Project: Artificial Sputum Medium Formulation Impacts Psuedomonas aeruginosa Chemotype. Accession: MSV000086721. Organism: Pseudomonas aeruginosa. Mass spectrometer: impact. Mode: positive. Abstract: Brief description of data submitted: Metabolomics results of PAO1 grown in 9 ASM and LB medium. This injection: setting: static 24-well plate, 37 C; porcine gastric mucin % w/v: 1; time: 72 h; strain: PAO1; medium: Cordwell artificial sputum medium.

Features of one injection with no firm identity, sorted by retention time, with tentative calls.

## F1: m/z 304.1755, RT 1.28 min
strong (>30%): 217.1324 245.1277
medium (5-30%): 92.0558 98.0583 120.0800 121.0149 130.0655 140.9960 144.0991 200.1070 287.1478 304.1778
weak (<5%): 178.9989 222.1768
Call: [M+H]+ of C15H21N5O2; probably N=C(N)NCCCC1NC(=O)C(Cc2ccccc2)NC1=O or a near isomer. Likely class: Carboxylic acids and derivatives.
Ranked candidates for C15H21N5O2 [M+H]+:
N=C(N)NCCCC1NC(=O)C(Cc2ccccc2)NC1=O: 0.75
not listed: 0.25
Peak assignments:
120.0800 C8H10N+
121.0149 C4HN4O+
130.0655 C9H8N+
200.1070 C13H14NO+
217.1324 C13H17N2O+ (loss of C2H5N3O)
245.1277 C14H17N2O2+ (loss of CH5N3)
287.1478 C15H19N4O2+ (loss of NH3)
304.1778 precursor

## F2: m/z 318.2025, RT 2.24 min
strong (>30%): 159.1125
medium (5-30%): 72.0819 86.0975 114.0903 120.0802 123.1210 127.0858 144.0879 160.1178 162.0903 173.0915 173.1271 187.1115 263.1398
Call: Tentative composition C14H28N3O5+. A better scan would help confirm this.
Ranked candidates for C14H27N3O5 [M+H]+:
Ser-Val-Leu, CC(C)CC(NC(=O)C(NC(=O)C(N)CO)C(C)C)C(=O)O: 0.10
Ser-Val-Ile, CCC(C)C(NC(=O)C(NC(=O)C(N)CO)C(C)C)C(=O)O: 0.07
Val-Ser-Ile, CCC(C)C(NC(=O)C(CO)NC(=O)C(N)C(C)C)C(=O)O: 0.05
not listed: 0.78
Peak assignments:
114.0903 C6H12NO+
120.0802 C8H10N+
127.0858 C6H11N2O+
159.1125 C7H15N2O2+
162.0903 C10H12NO+
173.0915 C7H13N2O3+
173.1271 C8H17N2O2+
187.1115 C13H15O+

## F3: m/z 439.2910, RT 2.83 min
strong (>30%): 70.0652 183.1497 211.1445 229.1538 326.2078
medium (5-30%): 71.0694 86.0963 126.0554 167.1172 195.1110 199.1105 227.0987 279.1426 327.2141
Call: C22H39N4O5+; most likely C22H38N4O5 as [M+H]+. No structure assigned.
Ranked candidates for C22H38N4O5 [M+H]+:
CC(C)CC(N)C(=O)N1CCCC1C(=O)N1CCCC1C(=O)NC(CC(C)C)C(=O)O: 0.07
CCC(C)C(N)C(=O)N1CCCC1C(=O)N1CCCC1C(=O)NC(C(=O)O)C(C)CC (in silico): 0.04
CCC(C)C(N)C(=O)N1CCCC1C(=O)N1CCCC1C(=O)NC(CC(C)C)C(=O)O (in silico): 0.03
not listed: 0.86
Peak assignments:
70.0652 C4H8N+
86.0963 C5H12N+
126.0554 C6H8NO2+
167.1172 C9H15N2O+
183.1497 C10H19N2O+
195.1110 C10H15N2O2+
199.1105 C14H15O+
211.1445 C11H19N2O2+
229.1538 C11H21N2O3+
279.1426 C13H19N4O3+

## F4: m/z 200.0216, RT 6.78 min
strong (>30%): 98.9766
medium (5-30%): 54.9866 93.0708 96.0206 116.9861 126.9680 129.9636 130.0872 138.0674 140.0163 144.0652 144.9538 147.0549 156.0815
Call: Reads as inorganic or metal-containing ion.

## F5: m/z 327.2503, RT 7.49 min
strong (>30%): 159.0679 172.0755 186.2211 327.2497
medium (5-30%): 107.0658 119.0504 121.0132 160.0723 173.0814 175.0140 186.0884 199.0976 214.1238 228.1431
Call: Tentative composition C22H32NO+. The selected precursor is its M+1 isotope peak.

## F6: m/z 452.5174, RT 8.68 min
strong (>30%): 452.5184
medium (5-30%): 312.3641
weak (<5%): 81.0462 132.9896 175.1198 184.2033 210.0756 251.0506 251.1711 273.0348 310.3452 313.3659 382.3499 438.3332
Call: C31H66N+; most likely C31H66N as [M]+. No structure assigned.

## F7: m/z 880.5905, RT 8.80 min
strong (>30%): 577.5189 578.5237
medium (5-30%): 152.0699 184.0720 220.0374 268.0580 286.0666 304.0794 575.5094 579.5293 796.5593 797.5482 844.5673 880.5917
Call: Tentative composition C45H87NO13P+. Likely class: Glycerophospholipids.
Peak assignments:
152.0699 C8H10NO2+
184.0720 C5H15NO4P+
577.5189 C37H69O4+
797.5482 C41H82O12P+ (loss of C4H5NO)
844.5673 C45H83NO11P+ (loss of 2 H2O)
880.5917 precursor

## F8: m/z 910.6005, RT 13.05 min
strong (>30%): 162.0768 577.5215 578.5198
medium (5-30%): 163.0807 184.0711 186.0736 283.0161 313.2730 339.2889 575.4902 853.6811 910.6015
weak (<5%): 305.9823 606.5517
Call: Tentative composition C46H89NO14P+.
Peak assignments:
162.0768 C6H12NO4+
305.9823 C5H9NO12P+
313.2730 C19H37O3+
339.2889 C21H39O3+
577.5215 C37H69O4+
910.6015 precursor

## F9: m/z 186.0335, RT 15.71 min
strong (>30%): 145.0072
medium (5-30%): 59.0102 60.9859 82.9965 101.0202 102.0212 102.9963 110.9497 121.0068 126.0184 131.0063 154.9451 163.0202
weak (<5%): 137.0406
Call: Ranked ion formulas (unconfirmed): C6H8N3O2S+ (score 0.09, explains 55%). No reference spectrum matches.
